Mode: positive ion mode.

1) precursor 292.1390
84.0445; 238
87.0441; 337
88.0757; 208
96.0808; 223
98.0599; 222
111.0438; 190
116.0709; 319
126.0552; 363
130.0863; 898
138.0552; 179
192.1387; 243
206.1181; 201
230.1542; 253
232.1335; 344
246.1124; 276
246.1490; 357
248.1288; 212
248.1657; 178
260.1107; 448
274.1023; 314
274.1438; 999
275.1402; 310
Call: By mass alone: 130.0863 C6H12NO2+, 126.0552 C6H8NO2+, 116.0709 C5H10NO2+, 111.0438 C6H7O2+, 98.0599 C5H8NO+, 96.0808 C6H10N+, 88.0757 C4H10NO+, 87.0441 C4H7O2+, 84.0445 C4H6NO+. tR 0.7 min.

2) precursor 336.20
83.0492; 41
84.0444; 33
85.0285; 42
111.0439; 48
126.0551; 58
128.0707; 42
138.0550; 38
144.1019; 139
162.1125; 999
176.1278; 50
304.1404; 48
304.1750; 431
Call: By mass alone: 162.1125 C7H16NO3+, 144.1019 C7H14NO2+, 126.0551 C6H8NO2+. tR 1.1 min.

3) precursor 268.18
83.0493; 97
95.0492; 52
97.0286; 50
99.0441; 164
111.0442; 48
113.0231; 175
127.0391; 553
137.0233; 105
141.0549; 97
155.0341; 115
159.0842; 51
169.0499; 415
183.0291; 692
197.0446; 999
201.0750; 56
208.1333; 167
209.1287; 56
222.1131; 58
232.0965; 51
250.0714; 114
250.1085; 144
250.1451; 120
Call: No annotation. tR 1.1 min.

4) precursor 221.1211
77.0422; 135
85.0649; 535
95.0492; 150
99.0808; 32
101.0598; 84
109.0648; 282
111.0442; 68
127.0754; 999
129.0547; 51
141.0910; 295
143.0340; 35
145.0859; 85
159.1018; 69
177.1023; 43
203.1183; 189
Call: By mass alone: 159.1018 C8H15O3+, 145.0859 C7H13O3+, 101.0598 C5H9O2+, 85.0649 C5H9O+. tR 2.5 min.

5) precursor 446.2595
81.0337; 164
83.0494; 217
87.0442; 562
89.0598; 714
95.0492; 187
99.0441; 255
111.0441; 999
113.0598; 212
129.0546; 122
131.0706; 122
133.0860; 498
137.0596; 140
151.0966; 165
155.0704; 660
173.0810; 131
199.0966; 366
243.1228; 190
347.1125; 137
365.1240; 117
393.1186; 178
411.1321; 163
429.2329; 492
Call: By mass alone: 173.0810 C8H13O4+, 155.0704 C8H11O3+, 151.0966 C6H15O4+, 133.0860 C6H13O3+, 131.0706 C6H11O3+, 129.0546 C6H9O3+, 113.0598 C6H9O2+, 111.0441 C6H7O2+, 99.0441 C5H7O2+, 95.0492 C6H7O+, 89.0598 C4H9O2+, 87.0442 C4H7O2+, 83.0494 C5H7O+, 81.0337 C5H5O+. tR 3.0 min.

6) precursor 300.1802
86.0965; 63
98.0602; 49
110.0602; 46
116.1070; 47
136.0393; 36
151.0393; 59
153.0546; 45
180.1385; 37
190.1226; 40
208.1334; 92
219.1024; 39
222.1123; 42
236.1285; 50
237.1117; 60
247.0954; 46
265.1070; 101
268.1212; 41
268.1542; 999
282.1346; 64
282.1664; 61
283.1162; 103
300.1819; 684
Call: By mass alone: 86.0965 C5H12N+. tR 3.7 min.

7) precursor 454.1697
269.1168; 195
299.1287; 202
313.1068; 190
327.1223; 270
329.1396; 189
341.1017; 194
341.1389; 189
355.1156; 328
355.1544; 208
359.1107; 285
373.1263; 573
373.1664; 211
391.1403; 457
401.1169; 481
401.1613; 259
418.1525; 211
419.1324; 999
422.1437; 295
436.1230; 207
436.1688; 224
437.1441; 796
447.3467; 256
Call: No confident match or formula. tR 4.0 min.

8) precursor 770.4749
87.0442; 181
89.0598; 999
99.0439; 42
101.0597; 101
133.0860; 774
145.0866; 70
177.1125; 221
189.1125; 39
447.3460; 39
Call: By mass alone: 145.0866 C7H13O3+, 133.0860 C6H13O3+, 101.0597 C5H9O2+, 89.0598 C4H9O2+, 87.0442 C4H7O2+. tR 4.8 min.

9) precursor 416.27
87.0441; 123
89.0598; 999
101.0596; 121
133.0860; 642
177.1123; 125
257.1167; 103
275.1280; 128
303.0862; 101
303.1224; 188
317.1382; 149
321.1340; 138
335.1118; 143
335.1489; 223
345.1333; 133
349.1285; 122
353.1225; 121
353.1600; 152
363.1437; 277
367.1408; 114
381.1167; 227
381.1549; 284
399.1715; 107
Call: By mass alone: 133.0860 C6H13O3+, 101.0596 C5H9O2+, 89.0598 C4H9O2+, 87.0441 C4H7O2+. tR 4.9 min.

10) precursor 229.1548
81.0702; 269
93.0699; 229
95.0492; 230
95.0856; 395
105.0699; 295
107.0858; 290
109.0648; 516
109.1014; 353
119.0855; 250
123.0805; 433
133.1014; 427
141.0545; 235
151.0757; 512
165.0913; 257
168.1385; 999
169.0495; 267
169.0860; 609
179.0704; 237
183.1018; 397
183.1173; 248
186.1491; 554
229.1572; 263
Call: By mass alone: 168.1385 C10H18NO+, 141.0545 C7H9O3+, 133.1014 C10H13+, 123.0805 C8H11O+, 119.0855 C9H11+, 109.1014 C8H13+, 109.0648 C7H9O+, 107.0858 C8H11+, 105.0699 C8H9+, 95.0856 C7H11+, 95.0492 C6H7O+, 93.0699 C7H9+, 81.0702 C6H9+. tR 4.9 min.

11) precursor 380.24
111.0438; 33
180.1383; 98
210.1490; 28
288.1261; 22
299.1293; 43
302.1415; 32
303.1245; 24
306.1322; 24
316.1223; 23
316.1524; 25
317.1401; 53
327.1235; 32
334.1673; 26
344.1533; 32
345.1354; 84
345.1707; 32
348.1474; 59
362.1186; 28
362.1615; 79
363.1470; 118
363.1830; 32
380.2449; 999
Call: Likely calcium adduct ion: CaC15H38N3O5+. Estimated probability 0.57. tR 4.9 min.

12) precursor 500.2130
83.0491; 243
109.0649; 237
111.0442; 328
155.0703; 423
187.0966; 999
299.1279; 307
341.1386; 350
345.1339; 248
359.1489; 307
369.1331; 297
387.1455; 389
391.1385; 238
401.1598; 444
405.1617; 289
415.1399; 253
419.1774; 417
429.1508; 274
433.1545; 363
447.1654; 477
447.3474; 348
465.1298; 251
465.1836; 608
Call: By mass alone: 155.0703 C8H11O3+, 111.0442 C6H7O2+, 109.0649 C7H9O+, 83.0491 C5H7O+. tR 5.1 min.

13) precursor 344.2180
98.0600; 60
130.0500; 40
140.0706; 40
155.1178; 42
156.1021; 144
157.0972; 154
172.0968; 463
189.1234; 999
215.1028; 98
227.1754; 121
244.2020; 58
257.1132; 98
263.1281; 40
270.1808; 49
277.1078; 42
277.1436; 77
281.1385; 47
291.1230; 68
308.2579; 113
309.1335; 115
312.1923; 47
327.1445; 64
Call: By mass alone: 172.0968 C8H14NO3+, 157.0972 C7H13N2O2+, 156.1021 C8H14NO2+, 98.0600 C5H8NO+. tR 5.2 min.

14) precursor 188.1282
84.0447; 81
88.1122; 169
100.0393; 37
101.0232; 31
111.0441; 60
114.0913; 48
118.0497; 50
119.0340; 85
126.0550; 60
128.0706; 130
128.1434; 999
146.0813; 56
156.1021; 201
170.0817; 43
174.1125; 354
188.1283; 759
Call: By mass alone: 174.1125 C8H16NO3+, 156.1021 C8H14NO2+, 146.0813 C6H12NO3+, 128.1434 C8H18N+, 128.0706 C6H10NO2+, 88.1122 C5H14N+, 84.0447 C4H6NO+. tR 5.4 min.

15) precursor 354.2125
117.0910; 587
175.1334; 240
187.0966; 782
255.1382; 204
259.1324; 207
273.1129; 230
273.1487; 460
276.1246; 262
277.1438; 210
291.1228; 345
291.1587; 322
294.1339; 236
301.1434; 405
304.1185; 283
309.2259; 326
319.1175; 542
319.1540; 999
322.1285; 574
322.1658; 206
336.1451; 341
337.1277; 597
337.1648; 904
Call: By mass alone: 117.0910 C6H13O2+. tR 5.5 min.

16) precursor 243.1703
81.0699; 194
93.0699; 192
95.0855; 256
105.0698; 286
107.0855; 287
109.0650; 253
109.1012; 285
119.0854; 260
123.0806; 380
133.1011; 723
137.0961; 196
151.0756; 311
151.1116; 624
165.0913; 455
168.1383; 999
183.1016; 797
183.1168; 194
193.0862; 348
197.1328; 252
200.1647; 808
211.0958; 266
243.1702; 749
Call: By mass alone: 168.1383 C10H18NO+, 151.1116 C10H15O+, 137.0961 C9H13O+, 133.1011 C10H13+, 123.0806 C8H11O+, 119.0854 C9H11+, 109.1012 C8H13+, 109.0650 C7H9O+, 107.0855 C8H11+, 105.0698 C8H9+, 95.0855 C7H11+, 93.0699 C7H9+, 81.0699 C6H9+. tR 5.9 min.

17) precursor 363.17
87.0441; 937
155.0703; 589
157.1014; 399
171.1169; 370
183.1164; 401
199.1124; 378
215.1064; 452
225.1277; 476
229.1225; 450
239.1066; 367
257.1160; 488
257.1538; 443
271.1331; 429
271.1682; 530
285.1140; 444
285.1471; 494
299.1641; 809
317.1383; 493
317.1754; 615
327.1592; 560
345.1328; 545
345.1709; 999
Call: Likely calcium adduct ion: CaC15H31O7+. Estimated probability 0.62. tR 6.2 min.

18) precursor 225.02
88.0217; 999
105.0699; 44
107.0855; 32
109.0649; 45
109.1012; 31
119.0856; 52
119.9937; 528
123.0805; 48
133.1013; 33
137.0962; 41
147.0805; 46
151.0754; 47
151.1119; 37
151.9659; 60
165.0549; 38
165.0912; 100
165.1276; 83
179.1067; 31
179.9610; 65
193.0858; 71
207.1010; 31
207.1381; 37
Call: Unassigned. tR 6.3 min.

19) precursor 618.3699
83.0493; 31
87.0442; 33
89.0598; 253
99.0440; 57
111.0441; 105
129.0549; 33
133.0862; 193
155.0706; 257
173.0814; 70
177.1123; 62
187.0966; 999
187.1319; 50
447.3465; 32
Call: By mass alone: 155.0706 C8H11O3+, 133.0862 C6H13O3+, 111.0441 C6H7O2+, 99.0440 C5H7O2+, 89.0598 C4H9O2+. tR 6.4 min.

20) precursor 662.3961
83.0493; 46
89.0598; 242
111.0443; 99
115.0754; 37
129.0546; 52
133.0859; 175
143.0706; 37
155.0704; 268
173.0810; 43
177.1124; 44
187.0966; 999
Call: By mass alone: 155.0704 C8H11O3+, 133.0859 C6H13O3+, 129.0546 C6H9O3+, 111.0443 C6H7O2+, 89.0598 C4H9O2+. tR 6.5 min.

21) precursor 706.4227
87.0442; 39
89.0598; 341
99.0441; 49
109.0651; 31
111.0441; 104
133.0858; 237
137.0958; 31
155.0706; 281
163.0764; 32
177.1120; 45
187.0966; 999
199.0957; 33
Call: By mass alone: 155.0706 C8H11O3+, 133.0858 C6H13O3+, 111.0441 C6H7O2+, 89.0598 C4H9O2+. tR 6.6 min.

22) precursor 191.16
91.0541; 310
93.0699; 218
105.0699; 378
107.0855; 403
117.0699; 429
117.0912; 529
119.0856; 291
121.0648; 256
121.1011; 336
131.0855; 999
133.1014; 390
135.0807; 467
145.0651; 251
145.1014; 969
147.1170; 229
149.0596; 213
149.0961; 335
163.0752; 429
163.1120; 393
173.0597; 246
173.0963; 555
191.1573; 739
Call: No annotation. tR 6.8 min.

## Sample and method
Source given for the study: environmental samples
Acquired on: Q Exactive
Sample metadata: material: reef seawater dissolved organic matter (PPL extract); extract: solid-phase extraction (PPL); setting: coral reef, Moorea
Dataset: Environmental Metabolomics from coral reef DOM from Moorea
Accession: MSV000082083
